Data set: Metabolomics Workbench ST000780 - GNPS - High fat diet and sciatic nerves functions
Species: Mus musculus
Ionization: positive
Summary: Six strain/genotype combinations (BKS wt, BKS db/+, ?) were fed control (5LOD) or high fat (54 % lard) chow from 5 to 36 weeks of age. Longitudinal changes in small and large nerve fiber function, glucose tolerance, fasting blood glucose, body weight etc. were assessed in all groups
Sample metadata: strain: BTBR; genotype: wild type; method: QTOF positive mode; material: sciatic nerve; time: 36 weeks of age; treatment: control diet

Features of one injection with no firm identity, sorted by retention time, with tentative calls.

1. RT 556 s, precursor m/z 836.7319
523.4718  4 C33H63O4+
537.4488  15 C33H61O5+
549.4866  42 C35H65O4+
551.5034  2
563.4662  74 C35H63O5+
565.4813  40 C35H65O5+
577.5179  8 C37H69O4+
591.4963  18 C37H67O5+
819.7042  11 C51H95O7+ loss of NH3
836.7295  100 C51H98NO7+ (precursor)
Result: Ion C51H98NO7+, likely [M+NH4]+ of C51H94O7; structure open.

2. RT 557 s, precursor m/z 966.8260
264.2684  9 C18H34N+
530.5278  7
548.5385  13 C36H70NO2+
948.8201  100 C58H110NO8+ loss of H2O
966.8305  36 C58H112NO9+ (precursor)
Result: Ion C58H112NO9+, likely [M+H]+ of C58H111NO9; structure open. A better scan would help confirm this.
Possible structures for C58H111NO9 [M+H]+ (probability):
CCCCCCCCCCCCCC=CC(O)C(COC1OC(CO)C(O)C(O)C1OC(=O)CCCCCCCCCCCCCCC)NC(=O)CCCCCCCCCCCCCCCCC (in silico) 0.14
CCCCCCCCCCCCCC=CC(O)C(COC1OC(COC(=O)CCCCCCCCCCCCCCC)C(O)C(O)C1O)NC(=O)CCCCCCCCCCCCCCCCC (in silico) 0.03
something else 0.83

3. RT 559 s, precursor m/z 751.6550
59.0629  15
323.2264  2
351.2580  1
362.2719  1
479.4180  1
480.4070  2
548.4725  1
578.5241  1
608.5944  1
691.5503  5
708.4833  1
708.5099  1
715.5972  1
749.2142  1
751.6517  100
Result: The ion is C45H87N2O6+. Another ion of the same compound would help confirm this.
